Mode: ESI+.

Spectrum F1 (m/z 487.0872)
85.0325|12 150.9645|7[C4NaO5+]
153.0208|15 185.0433|109[C6H10NaO5+]
186.0481|8 191.0774|11
214.9899|5 233.1165|6
287.1214|5 303.0515|26[C15H11O7+ loss of C6H9NaO5]
307.1191|8 324.0262|37[C15H9NaO7+•]
325.0318|170[C15H10NaO7+ loss of C6H10O5] 325.1352|9
326.0344|33 327.0432|8
377.0115|8[C14H10NaO11+ loss of C7H10O] 429.1658|8
451.1628|8 483.2471|6
487.0849|1000[C21H20NaO12+ (precursor)]
Result: Tentatively Hyperoside, O=c1c(OC2OC(CO)C(O)C(O)C2O)c(-c2ccc(O)c(O)c2)oc2cc(O)cc(O)c12 or a related isomer (C21H20O12, [M+Na]+). Class: Flavonoids. Confidence 0.61. tR 261 s.
Chance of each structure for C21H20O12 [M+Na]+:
  Hyperoside, O=c1c(OC2OC(CO)C(O)C(O)C2O)c(-c2ccc(O)c(O)c2)oc2cc(O)cc(O)c12, p=61%
  Isoquercitroside, O=c1c(OC2OC(C(O)CO)C(O)C2O)c(-c2ccc(O)c(O)c2)oc2cc(O)cc(O)c12, p=8%
  none of these, p=31%

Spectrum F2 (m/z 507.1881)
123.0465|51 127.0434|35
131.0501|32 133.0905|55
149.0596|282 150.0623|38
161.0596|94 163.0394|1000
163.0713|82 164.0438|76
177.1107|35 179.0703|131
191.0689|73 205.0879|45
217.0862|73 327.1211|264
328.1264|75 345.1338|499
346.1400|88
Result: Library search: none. No confident formula. Neutral losses: C6H10O5 to 345.1338, C6H12O6 to 327.1211. tR 264 s.

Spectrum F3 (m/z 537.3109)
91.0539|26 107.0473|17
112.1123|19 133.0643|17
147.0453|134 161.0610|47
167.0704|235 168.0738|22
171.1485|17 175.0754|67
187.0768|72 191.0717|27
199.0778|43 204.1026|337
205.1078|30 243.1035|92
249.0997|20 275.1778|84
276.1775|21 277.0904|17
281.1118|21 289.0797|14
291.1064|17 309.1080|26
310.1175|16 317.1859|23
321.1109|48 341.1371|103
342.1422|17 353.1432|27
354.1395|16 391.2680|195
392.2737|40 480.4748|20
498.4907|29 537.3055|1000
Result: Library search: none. No confident formula. Fragments with one fitting formula: 112.1123 C7H14N+, 91.0539 C7H7+. tR 269 s.

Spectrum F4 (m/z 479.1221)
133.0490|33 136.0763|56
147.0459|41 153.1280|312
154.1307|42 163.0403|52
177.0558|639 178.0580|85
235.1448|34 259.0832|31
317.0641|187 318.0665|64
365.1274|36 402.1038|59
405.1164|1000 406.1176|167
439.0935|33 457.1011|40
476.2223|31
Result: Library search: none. No confident formula. Fragments with one fitting formula: 153.1280 C10H17O+, 136.0763 C8H10NO+. tR 272 s.

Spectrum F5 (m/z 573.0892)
85.0312|53 91.0400|21[C3H7O3+]
127.0394|27[C6H7O3+] 145.0500|95[C6H9O4+]
152.9467|40 163.0600|60[C6H11O5+]
170.9584|27 227.0526|54[C8H12NaO6+]
251.0674|32[C14H12NaO3+] 269.0807|132[C16H13O4+]
271.0421|155[C9H12NaO8+] 272.0432|32
284.1344|21 287.1429|66
295.0598|99 296.0724|19
303.0504|78[C15H11O7+] 304.0519|24
305.1517|32 307.0752|19
307.1491|29 313.0693|284[C15H14NaO6+]
313.1635|55 314.0712|37
323.0147|31 324.0245|37[C15H9NaO7+•]
325.0322|210[C15H10NaO7+] 326.0359|40
369.0277|51[C9H14NaO14+] 375.1010|24
487.0869|36[C21H20NaO12+ loss of C3H2O3] 529.0934|159
530.0986|32 569.3164|138
570.3193|33 573.0866|1000[C24H22NaO15+ (precursor)]
Result: Likely Quercetin 3-O-malonylglucoside, O=C(O)CC(=O)OCC1OC(Oc2c(-c3ccc(O)c(O)c3)oc3cc(O)cc(O)c3c2=O)C(O)C(O)C1O or a close isomer (C24H22O15, [M+Na]+). Class: Flavonoids. Confidence 0.84. tR 275 s.
Chance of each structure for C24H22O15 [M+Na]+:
  O=C(O)CC(=O)OC1C(O)C(CO)OC(Oc2c(-c3ccc(O)c(O)c3)oc3cc(O)cc(O)c3c2=O)C1O, p=10%
  Quercetin 3-O-malonylglucoside, O=C(O)CC(=O)OCC1OC(Oc2c(-c3ccc(O)c(O)c3)oc3cc(O)cc(O)c3c2=O)C(O)C(O)C1O, p=6%
  O=C(O)CC(=O)OC1C(Oc2c(-c3ccc(O)c(O)c3)oc3cc(O)cc(O)c3c2=O)OC(CO)C(O)C1O, p=4%
  none of these, p=80%

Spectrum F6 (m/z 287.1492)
71.0501|59[C4H7O+] 79.0564|29
81.0702|43[C6H9+] 85.0288|75[C4H5O2+]
85.0660|71 93.0709|34[C7H9+ loss of C5H15NaO6]
97.0649|35[C6H9O+ loss of C6H15NaO5] 97.1011|99[C7H13+ loss of C5H11NaO6]
107.0854|151[C8H11+ loss of C4H13NaO6] 125.0597|56[C7H9O2+ loss of C5H15NaO4]
125.0962|500[C8H13O+ loss of C4H11NaO5] 127.0395|45[C6H7O3+ loss of C6H17NaO3]
131.0702|202[C6H11O3+ loss of C6H13NaO3] 135.1175|74[C10H15+ loss of C2H9NaO6]
143.0712|37[C7H11O3+ loss of C5H13NaO3] 143.1072|484[C8H15O2+ loss of C4H9NaO4]
144.1096|39 145.0512|79
153.1284|27 163.0623|27
163.1102|57[C9H16NaO+ loss of C3H8O5] 170.0348|26
181.1223|214[C11H17O2+ loss of CH7NaO4] 199.0946|59[C8H16NaO4+ loss of C4H8O2]
212.0812|29 215.1258|70[C9H20NaO4+ loss of C3H4O2]
229.0465|49 233.0901|28
255.1586|419 256.1635|56
273.1700|736 274.1752|104
285.1305|448 285.1714|23
285.2776|31 287.1456|1000[C12H24NaO6+ (precursor)]
Result: Ion C12H24NaO6+, likely [M+Na]+ of C12H24O6; structure open. This ion alone may not settle the call. Confidence 0.92. tR 277 s.

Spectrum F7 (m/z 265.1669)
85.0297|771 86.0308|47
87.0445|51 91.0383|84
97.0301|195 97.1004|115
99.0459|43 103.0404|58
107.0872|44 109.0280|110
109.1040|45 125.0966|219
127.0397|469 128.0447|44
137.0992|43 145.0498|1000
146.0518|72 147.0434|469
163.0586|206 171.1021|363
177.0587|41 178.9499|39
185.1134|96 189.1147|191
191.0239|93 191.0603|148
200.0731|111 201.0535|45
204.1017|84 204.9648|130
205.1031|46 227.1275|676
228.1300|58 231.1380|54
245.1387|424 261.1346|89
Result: Ion C12H25O6+, likely [M+H]+ of C12H24O6; structure open. tR 277 s.

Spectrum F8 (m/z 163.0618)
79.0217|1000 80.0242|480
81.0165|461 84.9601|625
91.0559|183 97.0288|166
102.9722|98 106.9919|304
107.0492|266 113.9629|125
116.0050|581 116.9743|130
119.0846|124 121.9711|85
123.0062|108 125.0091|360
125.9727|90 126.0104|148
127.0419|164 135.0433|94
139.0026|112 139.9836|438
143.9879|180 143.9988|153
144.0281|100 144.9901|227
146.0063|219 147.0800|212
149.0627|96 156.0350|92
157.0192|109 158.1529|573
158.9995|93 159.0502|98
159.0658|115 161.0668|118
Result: Tentative composition C6H11O5+. This scan alone may not settle the call. Much of the strong signal is not assigned to this ion. tR 277 s.

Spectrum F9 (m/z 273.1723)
71.0495|156[C4H7O+] 81.0708|131[C6H9+ loss of C8H16O5]
85.0658|234[C5H9O+ loss of C9H16O4] 87.0441|65[C4H7O2+ loss of C10H18O3]
91.0540|368[C7H7+ loss of C7H18O5] 97.1006|124[C7H13+ loss of C7H12O5]
101.0025|276 107.0853|147[C8H11+ loss of C6H14O5]
119.0489|73[C8H7O+ loss of C6H18O4] 125.0958|429[C8H13O+ loss of C6H12O4]
131.0707|477[C6H11O3+ loss of C8H14O2] 143.1071|876[C8H15O2+ loss of C6H10O3]
144.1141|93 147.0436|955[C9H7O2+ loss of C5H18O3]
148.0457|73 149.0272|59
163.1178|80 171.1494|63
177.0546|102 181.0653|74
191.0212|105 191.0593|120
194.9873|69 195.0644|62
199.0367|840 200.0377|65
200.0729|66 204.0998|198
209.0518|76 214.0406|53
230.0707|54 241.0809|101
252.1016|103 255.1617|204
271.1492|217 273.1701|1000[C14H25O5+ (precursor)]
Result: Tentatively CC(=O)C=CCCC(C)OC1OC(C)C(O)CC1O (C14H24O5, [M+H]+). Confidence 0.62. tR 278 s.
Chance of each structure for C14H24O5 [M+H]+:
  CC(=O)C=CCCC(C)OC1OC(C)C(O)CC1O, p=62%
  none of these, p=38%

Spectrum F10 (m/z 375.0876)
147.0446|649[C9H7O2+] 148.0480|75
177.0549|63[C10H9O3+ loss of C10H7NaO3] 199.0372|1000[C10H8NaO3+ loss of C10H8O3]
200.0403|123 217.0462|52
Result: Tentative composition C20H16NaO6+. Confidence 0.70. tR 280 s.

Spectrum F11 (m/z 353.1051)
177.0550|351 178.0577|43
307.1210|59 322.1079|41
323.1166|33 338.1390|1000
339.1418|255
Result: Tentative composition C20H17O6+. This ion alone may not settle the call. Much of the strong signal is not assigned to this ion. tR 281 s.

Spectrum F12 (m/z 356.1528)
147.0450|70[C9H7O2+] 177.0553|421[C10H9O3+ loss of C10H13NO2]
178.0599|85 189.0901|30
206.1180|102[C12H16NO2+ loss of C8H6O3] 278.1001|43
307.1216|74 322.1072|42[C19H16NO4+ loss of CH6O]
338.1386|1000[C20H20NO4+ loss of H2O] 339.1410|180
340.1438|34 356.1484|69
Result: Tentative composition C20H22NO5+. Confidence 0.58. tR 282 s.
Chance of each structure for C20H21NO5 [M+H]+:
  COc1ccc(C(O)c2nccc3cc(OC)c(OC)cc23)cc1OC, p=30%
  COc1ccc2c(c1OC)C[N+]1([O-])CCc3cc4c(cc3C1C2)OCO4, p=4%
  none of these, p=66%

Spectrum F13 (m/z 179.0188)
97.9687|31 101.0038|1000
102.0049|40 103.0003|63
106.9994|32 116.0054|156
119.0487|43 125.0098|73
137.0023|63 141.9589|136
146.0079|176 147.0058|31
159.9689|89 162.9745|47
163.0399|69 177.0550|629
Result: Composition C4H12NaO2S2+; not identified further. This scan alone may not settle the call. tR 284 s.

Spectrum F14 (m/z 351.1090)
109.1003|32 111.0429|32
147.0450|632[C9H7O2+] 148.0463|42
153.1268|69 163.0384|33
177.0549|1000[C10H9O3+ loss of C7H10O5] 178.0577|99
338.1390|390
Result: Composition C17H19O8+; not identified further. Confidence 0.95. tR 285 s.
Chance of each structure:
  3-O-Feruloylquinic acid, COc1cc(C=CC(=O)OC2CC(O)(C(=O)O)CC(O)C2O)ccc1O as [M+H-H2O]+, p=24%
  COc1cc(C=CC(=O)OC2CC(C(=O)O)=CC(O)C2O)ccc1O as [M+H]+, p=5%
  3-Feruloyl-1,5-quinolactone, COc1cc(C=CC(=O)OC2CC3(O)CC(OC3=O)C2O)ccc1O as [M+H]+, p=4%
  none of these, p=67%

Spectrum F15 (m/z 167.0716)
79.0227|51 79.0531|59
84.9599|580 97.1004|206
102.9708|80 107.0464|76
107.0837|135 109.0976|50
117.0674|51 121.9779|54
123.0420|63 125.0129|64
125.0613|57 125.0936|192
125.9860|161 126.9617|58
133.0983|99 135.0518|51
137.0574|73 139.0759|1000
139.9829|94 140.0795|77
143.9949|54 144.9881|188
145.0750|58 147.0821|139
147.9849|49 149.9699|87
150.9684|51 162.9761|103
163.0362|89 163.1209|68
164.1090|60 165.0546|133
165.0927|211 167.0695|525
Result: Composition C9H11O3+; not identified further. Much of the strong signal is not assigned to this ion. tR 285 s.

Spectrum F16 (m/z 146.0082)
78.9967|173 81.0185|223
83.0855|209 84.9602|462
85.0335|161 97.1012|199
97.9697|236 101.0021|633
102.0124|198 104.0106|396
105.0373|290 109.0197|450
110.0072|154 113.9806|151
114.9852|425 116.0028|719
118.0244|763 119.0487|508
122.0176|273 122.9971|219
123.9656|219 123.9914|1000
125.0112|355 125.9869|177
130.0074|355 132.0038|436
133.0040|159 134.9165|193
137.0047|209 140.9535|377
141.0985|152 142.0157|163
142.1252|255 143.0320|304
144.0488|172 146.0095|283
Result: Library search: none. No confident formula. Neutral losses: CH4O to 113.9806. tR 285 s.

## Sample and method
MS platform: Maxis II HD Bruker q-TOF
Preparation in this study: Natural product library plate 15 injected at 5 or 10 uL; Bruker Maxis II HD q-TOF, data-dependent MS/MS with varied filtering windows.
Material: NIH natural products library plate 15
Method: filtering window 10 Da
Study: Filtering window from 0.5 to 10 Da - NIH natural products plate 15
Keywords: Spectral libraries, Filtering windows, NIH
Repository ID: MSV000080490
